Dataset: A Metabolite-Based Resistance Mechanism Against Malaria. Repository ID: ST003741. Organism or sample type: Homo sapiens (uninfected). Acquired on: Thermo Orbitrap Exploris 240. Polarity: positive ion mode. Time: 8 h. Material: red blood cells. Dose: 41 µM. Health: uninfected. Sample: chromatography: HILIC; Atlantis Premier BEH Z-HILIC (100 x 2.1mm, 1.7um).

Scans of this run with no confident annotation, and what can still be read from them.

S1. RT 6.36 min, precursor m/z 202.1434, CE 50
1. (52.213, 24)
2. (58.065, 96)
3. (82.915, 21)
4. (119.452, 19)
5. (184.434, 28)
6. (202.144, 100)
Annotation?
C10H20NO3+; most likely C10H19NO3 as [M+H]+. No structure assigned. This scan alone may not settle the call.
Annotated peaks: m/z 58.065 C3H8N+ | m/z 202.144 precursor

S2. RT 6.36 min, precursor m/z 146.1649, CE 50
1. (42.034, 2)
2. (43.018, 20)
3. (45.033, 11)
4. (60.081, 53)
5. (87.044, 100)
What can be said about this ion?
The ion is C7H20N3+. The spectrum may be mixed.

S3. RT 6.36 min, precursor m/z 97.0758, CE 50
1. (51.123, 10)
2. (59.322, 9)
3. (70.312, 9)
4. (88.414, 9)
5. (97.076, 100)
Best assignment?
The ion is C5H9N2+. This scan alone may not settle the call.

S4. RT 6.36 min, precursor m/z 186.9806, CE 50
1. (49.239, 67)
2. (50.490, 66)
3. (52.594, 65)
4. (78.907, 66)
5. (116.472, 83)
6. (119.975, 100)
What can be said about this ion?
Likely inorganic or metal-containing ion. This scan alone may not settle the call.

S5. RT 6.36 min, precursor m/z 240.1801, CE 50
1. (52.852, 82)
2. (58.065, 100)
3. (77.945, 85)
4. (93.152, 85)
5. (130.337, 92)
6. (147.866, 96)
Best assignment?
Best ion formula, uncertain: C10H26NO5+. Much of the strong signal is not assigned to this ion.

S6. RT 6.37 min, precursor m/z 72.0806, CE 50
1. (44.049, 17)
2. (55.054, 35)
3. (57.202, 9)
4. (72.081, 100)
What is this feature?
C4H10N+; most likely C4H9N as [M+H]+. No structure assigned.
Annotated peaks: m/z 44.049 C2H6N+ loss of C2H4 | m/z 55.054 C4H7+ loss of NH3 | m/z 72.081 precursor
Candidates, with the chance of each: Pyrrolidine, C1CCNC1 as [M+H]+ (0.22) | 1-aminobutan-2-ol, CCC(O)CN as [M+H-H2O]+ (0.03) | not listed (0.75)

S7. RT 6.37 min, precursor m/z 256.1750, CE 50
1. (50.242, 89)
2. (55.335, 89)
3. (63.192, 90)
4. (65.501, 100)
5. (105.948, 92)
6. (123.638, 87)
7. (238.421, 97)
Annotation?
Best ion formula, uncertain: C10H26NO6+. This ion alone may not settle the call. Much of the strong signal is not assigned to this ion.

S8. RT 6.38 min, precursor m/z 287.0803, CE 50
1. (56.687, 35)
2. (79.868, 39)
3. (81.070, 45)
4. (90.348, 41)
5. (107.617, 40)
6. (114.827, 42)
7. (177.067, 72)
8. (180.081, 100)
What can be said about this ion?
Best ion formula, uncertain: C9H21O6P2+.

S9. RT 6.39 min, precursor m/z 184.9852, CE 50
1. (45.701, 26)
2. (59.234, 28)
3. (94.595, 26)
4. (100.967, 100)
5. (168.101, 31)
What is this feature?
Likely inorganic or metal-containing ion. This scan alone may not settle the call.

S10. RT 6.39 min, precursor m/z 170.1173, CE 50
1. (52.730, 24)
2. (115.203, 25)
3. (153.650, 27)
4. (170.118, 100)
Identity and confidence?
Best ion formula, uncertain: C9H16NO2+. This scan alone may not settle the call.

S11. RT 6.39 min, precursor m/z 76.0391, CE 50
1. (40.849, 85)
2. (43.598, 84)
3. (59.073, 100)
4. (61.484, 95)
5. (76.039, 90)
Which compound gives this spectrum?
The ion is C2H6NO2+. This scan alone may not settle the call. Much of the strong signal is not assigned to this ion.

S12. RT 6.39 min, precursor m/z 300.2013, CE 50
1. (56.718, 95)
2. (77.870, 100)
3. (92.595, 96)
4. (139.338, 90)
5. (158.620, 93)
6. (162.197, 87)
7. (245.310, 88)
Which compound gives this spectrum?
The ion is C12H30NO7+. This scan alone may not settle the call. Much of the strong signal is not assigned to this ion.

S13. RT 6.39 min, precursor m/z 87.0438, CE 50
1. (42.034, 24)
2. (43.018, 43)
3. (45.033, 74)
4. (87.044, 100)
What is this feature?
The ion is C4H7O2+.
Annotated peaks: m/z 43.018 C2H3O+ loss of C2H4O | m/z 45.033 C2H5O+ loss of C2H2O | m/z 87.044 precursor
Candidates for C4H8O3 [M+H-H2O]+, with the chance of each: 3-hydroxybutyric acid, CC(O)CC(=O)O (0.22) | not listed (0.78)

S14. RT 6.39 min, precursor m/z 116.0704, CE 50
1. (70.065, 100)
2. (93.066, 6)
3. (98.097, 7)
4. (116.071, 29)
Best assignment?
C5H10NO2+; most likely C5H9NO2 as [M+H]+. No structure assigned. Class: Carboxylic acids and derivatives.
Annotated peaks: m/z 70.065 C4H8N+ loss of CH2O2 | m/z 116.071 precursor
Candidates for C5H9NO2 [M+H]+, with the chance of each: Proline, O=C(O)C1CCCN1 (0.37) | not listed (0.63)

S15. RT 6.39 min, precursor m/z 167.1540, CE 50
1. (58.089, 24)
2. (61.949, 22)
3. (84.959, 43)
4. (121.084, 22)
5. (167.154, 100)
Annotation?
Best ion formula, uncertain: C10H19N2+. Much of the strong signal is not assigned to this ion.
